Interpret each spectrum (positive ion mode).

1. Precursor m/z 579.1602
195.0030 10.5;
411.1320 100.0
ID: Candidate ion formulas, none certain: C26H33ClNaO11+ (score 0.23, explains 82%). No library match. It comes off at 16.7 min.

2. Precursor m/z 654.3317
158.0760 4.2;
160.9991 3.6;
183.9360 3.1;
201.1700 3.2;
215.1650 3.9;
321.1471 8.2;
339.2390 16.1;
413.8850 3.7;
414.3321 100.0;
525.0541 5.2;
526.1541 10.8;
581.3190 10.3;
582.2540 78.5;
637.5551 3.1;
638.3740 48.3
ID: Tentative composition C33H54NO8P2+. A better scan would help confirm this. It comes off at 16.7 min.

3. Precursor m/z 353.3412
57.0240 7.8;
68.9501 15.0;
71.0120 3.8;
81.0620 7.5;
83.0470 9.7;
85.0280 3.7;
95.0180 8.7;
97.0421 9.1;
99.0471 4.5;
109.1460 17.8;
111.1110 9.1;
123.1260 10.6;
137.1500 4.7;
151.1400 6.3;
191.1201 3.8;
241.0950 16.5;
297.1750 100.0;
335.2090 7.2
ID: Composition C23H45O2+; not identified further. A better scan would help confirm this. Some main peaks are unassigned, so the spectrum may be mixed. It comes off at 16.7 min.

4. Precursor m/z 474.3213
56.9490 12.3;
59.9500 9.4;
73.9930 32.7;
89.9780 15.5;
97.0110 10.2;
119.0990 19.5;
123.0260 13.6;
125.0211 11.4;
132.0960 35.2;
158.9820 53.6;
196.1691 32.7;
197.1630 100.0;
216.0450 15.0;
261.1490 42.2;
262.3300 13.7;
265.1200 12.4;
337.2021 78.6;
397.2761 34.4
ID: Tentative composition C28H44NO5+. Some main peaks are unassigned, so the spectrum may be mixed. It comes off at 16.7 min.

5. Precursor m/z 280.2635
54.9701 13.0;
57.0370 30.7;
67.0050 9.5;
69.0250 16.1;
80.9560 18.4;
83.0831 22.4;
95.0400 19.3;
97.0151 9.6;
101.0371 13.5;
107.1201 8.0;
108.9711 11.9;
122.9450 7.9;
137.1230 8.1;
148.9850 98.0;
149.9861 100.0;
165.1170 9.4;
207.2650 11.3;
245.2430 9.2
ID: Tentative composition C18H34NO+. Some main peaks are unassigned, so the spectrum may be mixed. It comes off at 16.7 min.

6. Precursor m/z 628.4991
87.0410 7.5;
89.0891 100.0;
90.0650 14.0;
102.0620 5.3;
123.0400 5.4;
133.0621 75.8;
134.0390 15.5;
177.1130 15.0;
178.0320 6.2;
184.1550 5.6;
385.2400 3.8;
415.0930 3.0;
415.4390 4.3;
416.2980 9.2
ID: Composition C32H70NO10+; not identified further. A better scan would help confirm this. Some main peaks are unassigned, so the spectrum may be mixed. It comes off at 16.7 min.

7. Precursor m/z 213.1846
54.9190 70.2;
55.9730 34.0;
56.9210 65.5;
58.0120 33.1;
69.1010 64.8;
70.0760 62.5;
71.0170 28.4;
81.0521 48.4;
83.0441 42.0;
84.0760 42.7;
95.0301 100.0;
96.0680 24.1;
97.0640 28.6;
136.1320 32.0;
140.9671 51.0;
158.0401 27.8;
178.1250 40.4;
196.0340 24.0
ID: Composition C13H25O2+; not identified further. A better scan would help confirm this. Some main peaks are unassigned, so the spectrum may be mixed. It comes off at 16.7 min.

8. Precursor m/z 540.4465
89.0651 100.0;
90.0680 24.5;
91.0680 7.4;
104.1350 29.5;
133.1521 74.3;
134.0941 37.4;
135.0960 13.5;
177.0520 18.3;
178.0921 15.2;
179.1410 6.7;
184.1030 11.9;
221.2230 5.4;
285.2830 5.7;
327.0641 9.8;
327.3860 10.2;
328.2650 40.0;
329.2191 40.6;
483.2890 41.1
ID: Composition C28H62NO8+; not identified further. A better scan would help confirm this. Some main peaks are unassigned, so the spectrum may be mixed. It comes off at 16.7 min.

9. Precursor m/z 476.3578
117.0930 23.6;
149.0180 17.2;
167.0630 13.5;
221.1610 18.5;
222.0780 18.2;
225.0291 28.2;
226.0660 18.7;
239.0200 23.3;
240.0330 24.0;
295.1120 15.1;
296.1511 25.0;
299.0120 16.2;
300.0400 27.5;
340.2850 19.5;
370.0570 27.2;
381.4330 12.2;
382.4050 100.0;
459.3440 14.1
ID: Reads as siloxane background ion. A better scan would help confirm this. (p = 0.93). It comes off at 16.7 min.

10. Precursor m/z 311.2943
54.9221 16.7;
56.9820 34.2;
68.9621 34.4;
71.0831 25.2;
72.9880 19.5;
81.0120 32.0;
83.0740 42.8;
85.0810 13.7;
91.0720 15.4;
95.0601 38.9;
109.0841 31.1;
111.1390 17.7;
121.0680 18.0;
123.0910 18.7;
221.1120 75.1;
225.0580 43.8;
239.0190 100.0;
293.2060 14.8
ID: Tentative composition C20H39O2+. Some main peaks are unassigned, so the spectrum may be mixed. It comes off at 16.7 min.

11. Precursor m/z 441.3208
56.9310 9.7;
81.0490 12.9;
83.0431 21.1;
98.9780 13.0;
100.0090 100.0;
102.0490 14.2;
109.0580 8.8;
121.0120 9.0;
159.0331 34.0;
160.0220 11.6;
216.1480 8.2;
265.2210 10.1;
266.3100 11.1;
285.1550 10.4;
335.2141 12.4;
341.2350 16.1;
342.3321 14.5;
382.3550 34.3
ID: Composition C25H45O6+; not identified further. A better scan would help confirm this. Some main peaks are unassigned, so the spectrum may be mixed. It comes off at 16.7 min.

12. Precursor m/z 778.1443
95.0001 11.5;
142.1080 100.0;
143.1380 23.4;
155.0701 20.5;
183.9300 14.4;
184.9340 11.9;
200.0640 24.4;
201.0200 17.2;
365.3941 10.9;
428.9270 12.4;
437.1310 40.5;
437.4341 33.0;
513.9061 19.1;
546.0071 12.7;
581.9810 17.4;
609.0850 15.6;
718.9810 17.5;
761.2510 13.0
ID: No formula scored well. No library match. It comes off at 16.7 min.

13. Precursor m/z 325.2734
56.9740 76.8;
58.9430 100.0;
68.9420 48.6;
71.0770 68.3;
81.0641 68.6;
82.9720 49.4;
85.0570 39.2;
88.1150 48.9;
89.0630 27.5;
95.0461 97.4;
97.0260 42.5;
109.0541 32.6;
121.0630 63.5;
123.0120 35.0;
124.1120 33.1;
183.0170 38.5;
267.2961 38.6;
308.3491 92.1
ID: Composition C20H37O3+; not identified further. A better scan would help confirm this. Some main peaks are unassigned, so the spectrum may be mixed. It comes off at 16.7 min.

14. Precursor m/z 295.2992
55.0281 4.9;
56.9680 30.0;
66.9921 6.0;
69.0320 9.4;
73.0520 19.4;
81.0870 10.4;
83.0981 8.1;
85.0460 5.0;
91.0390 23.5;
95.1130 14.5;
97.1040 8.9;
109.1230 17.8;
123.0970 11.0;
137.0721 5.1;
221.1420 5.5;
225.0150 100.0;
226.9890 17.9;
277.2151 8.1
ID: Tentative composition C20H39O+. A better scan would help confirm this. Some main peaks are unassigned, so the spectrum may be mixed. It comes off at 16.7 min.

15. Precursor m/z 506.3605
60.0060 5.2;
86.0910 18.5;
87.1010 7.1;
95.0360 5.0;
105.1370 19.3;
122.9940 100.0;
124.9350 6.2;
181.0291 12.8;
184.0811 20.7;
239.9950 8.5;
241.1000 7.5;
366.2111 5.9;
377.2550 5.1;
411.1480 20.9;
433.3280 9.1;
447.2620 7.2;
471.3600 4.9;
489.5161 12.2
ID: Tentative composition C26H53NO6P+. Likely class: Glycerophospholipids. (p = 0.85). It comes off at 16.7 min.

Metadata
Organism: Homo sapiens
Mass spectrometer: Orbitrap Eclipse
Study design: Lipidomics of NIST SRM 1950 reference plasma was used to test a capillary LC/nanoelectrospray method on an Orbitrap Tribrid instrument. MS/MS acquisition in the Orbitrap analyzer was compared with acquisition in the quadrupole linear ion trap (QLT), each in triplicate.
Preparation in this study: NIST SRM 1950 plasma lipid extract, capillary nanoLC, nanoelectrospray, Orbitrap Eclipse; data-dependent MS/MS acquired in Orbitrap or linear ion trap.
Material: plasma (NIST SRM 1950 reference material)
Method: MS/MS in quadrupole linear ion trap
Title: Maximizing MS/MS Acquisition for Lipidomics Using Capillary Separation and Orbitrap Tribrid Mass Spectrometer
Tags: lipidomics, nanoLC, tribrid instrument
